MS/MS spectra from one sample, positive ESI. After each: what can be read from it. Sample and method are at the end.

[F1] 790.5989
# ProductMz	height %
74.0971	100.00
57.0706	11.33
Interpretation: Low-mass fragments fit 74.0971 C4H12N+, 57.0706 C4H9+. Eluted at 792 s.

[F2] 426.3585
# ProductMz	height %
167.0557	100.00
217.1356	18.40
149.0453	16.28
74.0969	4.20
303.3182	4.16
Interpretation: Reads as siloxane background ion. Estimated probability 0.95. Eluted at 794 s.

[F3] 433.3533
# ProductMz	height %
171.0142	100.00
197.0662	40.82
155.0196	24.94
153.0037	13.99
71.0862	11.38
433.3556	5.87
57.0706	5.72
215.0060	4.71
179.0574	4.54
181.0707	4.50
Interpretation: Low-mass fragments fit 71.0862 C5H11+, 57.0706 C4H9+. Eluted at 796 s.

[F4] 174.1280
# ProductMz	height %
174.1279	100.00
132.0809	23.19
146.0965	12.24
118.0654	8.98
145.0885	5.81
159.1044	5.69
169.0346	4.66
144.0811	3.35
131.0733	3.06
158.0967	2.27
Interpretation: [M+H]+ of C12H15N, probably 2,2,4-Trimethyl-1,2-dihydroquinoline, CC1=CC(C)(C)Nc2ccccc21. Estimated probability 0.85. Eluted at 797 s.
Chance of each structure for C12H15N [M+H]+: 2,2,4-Trimethyl-1,2-dihydroquinoline, CC1=CC(C)(C)Nc2ccccc21: 0.85 | not listed: 0.15

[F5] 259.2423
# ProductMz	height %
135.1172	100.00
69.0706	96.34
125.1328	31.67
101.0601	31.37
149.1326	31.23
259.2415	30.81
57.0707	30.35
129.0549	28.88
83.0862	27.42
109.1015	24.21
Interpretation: Ion formula probably C19H31+. Estimated probability 0.78. Eluted at 797 s.

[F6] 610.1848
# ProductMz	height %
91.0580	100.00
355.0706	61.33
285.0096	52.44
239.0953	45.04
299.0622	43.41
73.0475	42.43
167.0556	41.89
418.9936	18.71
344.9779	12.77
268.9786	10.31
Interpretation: Reads as siloxane background ion. Estimated probability 0.95. Eluted at 799 s.

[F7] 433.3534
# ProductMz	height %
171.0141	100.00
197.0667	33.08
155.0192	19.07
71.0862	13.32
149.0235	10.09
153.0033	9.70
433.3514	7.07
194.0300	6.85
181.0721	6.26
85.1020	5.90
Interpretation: Low-mass fragments fit 85.1020 C6H13+, 71.0862 C5H11+. Eluted at 802 s.

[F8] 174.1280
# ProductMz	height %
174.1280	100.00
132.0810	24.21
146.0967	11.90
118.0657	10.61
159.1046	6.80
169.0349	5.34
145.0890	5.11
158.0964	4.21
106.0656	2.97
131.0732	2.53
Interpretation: [M+H]+ of C12H15N, probably 2,2,4-Trimethyl-1,2-dihydroquinoline, CC1=CC(C)(C)Nc2ccccc21. Likely class: Quinolines and derivatives. Estimated probability 0.85. Eluted at 803 s.
Chance of each structure for C12H15N [M+H]+: 2,2,4-Trimethyl-1,2-dihydroquinoline, CC1=CC(C)(C)Nc2ccccc21: 0.85 | not listed: 0.15

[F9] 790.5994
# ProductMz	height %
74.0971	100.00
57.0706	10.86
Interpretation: Low-mass fragments fit 74.0971 C4H12N+, 57.0706 C4H9+. Eluted at 803 s.

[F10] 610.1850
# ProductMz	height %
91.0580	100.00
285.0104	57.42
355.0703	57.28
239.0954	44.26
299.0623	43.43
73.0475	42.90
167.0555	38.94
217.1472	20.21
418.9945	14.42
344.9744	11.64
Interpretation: Reads as siloxane background ion. Estimated probability 0.95. Eluted at 804 s.

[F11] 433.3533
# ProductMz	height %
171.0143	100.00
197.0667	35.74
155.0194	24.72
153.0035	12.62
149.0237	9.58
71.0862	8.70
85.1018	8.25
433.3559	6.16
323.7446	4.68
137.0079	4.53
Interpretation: Low-mass fragments fit 85.1018 C6H13+, 71.0862 C5H11+. Eluted at 808 s.

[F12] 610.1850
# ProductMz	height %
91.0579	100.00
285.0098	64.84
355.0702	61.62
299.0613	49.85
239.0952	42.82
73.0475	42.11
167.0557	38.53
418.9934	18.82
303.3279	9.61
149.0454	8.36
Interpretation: Reads as siloxane background ion. Estimated probability 0.95. Eluted at 810 s.

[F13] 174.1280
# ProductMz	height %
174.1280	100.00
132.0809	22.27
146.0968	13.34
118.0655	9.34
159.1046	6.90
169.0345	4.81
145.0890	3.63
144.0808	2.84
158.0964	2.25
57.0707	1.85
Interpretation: [M+H]+ of C12H15N, probably 2,2,4-Trimethyl-1,2-dihydroquinoline, CC1=CC(C)(C)Nc2ccccc21. Estimated probability 0.85. Eluted at 811 s.
Chance of each structure for C12H15N [M+H]+: 2,2,4-Trimethyl-1,2-dihydroquinoline, CC1=CC(C)(C)Nc2ccccc21: 0.85 | not listed: 0.15

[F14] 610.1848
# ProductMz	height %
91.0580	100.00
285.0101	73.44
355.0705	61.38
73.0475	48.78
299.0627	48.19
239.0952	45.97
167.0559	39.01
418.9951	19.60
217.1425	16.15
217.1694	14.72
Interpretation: Reads as siloxane background ion. Estimated probability 0.95. Eluted at 816 s.

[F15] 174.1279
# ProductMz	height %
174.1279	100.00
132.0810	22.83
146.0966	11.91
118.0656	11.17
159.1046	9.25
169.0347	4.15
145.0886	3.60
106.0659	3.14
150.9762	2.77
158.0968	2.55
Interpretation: [M+H]+ of C12H15N, probably 2,2,4-Trimethyl-1,2-dihydroquinoline, CC1=CC(C)(C)Nc2ccccc21. Estimated probability 0.85. Eluted at 817 s.
Chance of each structure for C12H15N [M+H]+: 2,2,4-Trimethyl-1,2-dihydroquinoline, CC1=CC(C)(C)Nc2ccccc21: 0.85 | not listed: 0.15

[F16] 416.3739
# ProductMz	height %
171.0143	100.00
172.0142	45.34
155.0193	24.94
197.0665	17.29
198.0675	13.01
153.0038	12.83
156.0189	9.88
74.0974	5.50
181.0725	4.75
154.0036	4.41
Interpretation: Ion formula probably C24H50NO4+. Much of the strong signal is not assigned to this ion. Eluted at 819 s.

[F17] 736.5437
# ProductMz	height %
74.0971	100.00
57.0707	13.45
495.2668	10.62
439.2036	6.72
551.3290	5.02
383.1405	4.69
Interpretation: Low-mass fragments fit 74.0971 C4H12N+, 57.0707 C4H9+. Eluted at 820 s.

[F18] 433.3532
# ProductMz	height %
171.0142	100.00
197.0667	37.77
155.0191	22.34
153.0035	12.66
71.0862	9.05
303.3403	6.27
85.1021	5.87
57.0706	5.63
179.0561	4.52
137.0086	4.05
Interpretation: Low-mass fragments fit 71.0862 C5H11+, 57.0706 C4H9+. Eluted at 820 s.

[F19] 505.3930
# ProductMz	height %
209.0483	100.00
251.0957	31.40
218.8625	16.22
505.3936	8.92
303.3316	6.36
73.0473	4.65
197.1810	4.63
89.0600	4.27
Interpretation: Formula candidates: C28H57O5S+ 0.27. Eluted at 820 s.

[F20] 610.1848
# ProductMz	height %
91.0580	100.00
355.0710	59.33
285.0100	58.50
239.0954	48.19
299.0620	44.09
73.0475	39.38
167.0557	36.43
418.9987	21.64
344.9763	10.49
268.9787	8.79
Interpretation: Reads as siloxane background ion. Estimated probability 0.95. Eluted at 821 s.

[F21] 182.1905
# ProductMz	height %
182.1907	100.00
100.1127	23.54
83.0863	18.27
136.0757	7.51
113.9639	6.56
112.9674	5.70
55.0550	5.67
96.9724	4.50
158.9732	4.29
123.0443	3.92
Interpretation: Ion formula probably C12H24N+. The call may need more than this one scan. Estimated probability 0.80. Eluted at 825 s.

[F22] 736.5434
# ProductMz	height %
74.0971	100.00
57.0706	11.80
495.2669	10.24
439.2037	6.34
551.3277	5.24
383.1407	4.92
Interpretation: Low-mass fragments fit 74.0971 C4H12N+, 57.0706 C4H9+. Eluted at 825 s.

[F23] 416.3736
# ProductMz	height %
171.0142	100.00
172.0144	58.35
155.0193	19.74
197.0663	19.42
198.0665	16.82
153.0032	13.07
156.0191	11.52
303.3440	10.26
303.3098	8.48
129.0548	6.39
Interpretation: Ion formula probably C24H50NO4+. Much of the strong signal is not assigned to this ion. Eluted at 825 s.

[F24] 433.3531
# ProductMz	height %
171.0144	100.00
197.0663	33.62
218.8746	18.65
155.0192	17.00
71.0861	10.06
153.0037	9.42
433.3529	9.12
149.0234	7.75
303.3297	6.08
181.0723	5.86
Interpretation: Low-mass fragments fit 71.0861 C5H11+. Eluted at 826 s.

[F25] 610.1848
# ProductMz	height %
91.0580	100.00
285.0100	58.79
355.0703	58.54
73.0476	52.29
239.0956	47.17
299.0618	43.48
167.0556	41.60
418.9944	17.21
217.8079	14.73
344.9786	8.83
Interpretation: Reads as siloxane background ion. Estimated probability 0.95. Eluted at 827 s.

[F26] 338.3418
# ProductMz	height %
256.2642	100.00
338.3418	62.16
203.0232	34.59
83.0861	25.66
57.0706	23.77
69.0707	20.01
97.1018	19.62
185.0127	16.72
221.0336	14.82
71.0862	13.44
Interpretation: Probably FA 22:1 amide, C22H43NO, as [M+H]+. Estimated probability 0.83. Eluted at 828 s.

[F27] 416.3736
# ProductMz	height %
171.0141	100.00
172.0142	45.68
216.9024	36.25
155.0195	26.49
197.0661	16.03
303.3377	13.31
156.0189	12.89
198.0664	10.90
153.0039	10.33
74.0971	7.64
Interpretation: Ion formula probably C24H50NO4+. Much of the strong signal is not assigned to this ion. Eluted at 831 s.

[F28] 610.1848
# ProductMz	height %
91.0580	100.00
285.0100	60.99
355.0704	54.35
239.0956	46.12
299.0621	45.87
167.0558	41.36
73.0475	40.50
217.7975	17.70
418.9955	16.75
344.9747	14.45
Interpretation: Reads as siloxane background ion. Estimated probability 0.95. Eluted at 832 s.

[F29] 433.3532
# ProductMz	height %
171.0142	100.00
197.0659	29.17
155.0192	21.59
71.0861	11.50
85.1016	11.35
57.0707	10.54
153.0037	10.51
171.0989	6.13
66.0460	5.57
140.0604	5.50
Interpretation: Low-mass fragments fit 85.1016 C6H13+, 71.0861 C5H11+, 57.0707 C4H9+. Eluted at 833 s.

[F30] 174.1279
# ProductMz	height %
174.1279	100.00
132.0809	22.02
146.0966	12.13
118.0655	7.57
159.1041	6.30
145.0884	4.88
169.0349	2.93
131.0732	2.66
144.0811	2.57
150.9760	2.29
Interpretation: [M+H]+ of C12H15N, probably 2,2,4-Trimethyl-1,2-dihydroquinoline, CC1=CC(C)(C)Nc2ccccc21. Likely class: Quinolines and derivatives. Estimated probability 0.85. Eluted at 836 s.
Chance of each structure for C12H15N [M+H]+: 2,2,4-Trimethyl-1,2-dihydroquinoline, CC1=CC(C)(C)Nc2ccccc21: 0.85 | not listed: 0.15

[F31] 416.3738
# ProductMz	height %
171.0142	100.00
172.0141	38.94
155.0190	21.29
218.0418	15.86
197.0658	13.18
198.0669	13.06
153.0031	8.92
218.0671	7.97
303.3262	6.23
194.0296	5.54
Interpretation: Ion formula probably C24H50NO4+. Much of the strong signal is not assigned to this ion. Eluted at 837 s.

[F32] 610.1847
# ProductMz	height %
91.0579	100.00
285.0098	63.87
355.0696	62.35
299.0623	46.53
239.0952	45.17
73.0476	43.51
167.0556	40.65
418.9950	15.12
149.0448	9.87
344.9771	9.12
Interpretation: Reads as siloxane background ion. Estimated probability 0.95. Eluted at 838 s.

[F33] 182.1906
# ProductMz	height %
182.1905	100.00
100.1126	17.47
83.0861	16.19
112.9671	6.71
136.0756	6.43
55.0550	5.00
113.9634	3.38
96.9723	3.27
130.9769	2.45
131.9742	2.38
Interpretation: Ion formula probably C12H24N+. The call may need more than this one scan. Estimated probability 0.77. Eluted at 838 s.

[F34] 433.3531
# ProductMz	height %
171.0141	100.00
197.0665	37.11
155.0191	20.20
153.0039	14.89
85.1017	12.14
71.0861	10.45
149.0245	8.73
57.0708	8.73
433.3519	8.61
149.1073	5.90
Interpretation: Low-mass fragments fit 149.1073 C9H13N2+, 85.1017 C6H13+, 71.0861 C5H11+. Eluted at 838 s.

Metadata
Acquired on: Q Exactive HF
Preparation in this study: Methanol extract or standards injected on Kinetex C18 micro-flow column (150x1 mm) with water/acetonitrile 0.1% formic acid gradient; post-column ammonium acetate make-up and chymotrypsin infusion; Q Exactive HF, positive mode.
Run type: pooled QC
Data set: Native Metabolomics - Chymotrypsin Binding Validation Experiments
